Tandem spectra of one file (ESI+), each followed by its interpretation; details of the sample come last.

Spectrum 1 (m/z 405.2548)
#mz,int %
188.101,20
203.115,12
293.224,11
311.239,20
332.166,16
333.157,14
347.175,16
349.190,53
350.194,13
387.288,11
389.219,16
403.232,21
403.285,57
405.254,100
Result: No annotation. tR 533 s.

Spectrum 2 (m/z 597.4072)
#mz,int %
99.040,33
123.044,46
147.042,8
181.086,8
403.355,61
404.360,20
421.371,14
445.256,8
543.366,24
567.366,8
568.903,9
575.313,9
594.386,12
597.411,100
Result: Small ions: 123.044 C7H7O2+. tR 534 s.

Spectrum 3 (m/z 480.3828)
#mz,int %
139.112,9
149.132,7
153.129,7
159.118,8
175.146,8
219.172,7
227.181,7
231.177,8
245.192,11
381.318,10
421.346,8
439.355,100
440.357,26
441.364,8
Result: Small ions: 149.132 C11H17+, 139.112 C9H15O+. tR 534 s.

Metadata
Organism: Mus musculus
Acquired on: maXis
Preparation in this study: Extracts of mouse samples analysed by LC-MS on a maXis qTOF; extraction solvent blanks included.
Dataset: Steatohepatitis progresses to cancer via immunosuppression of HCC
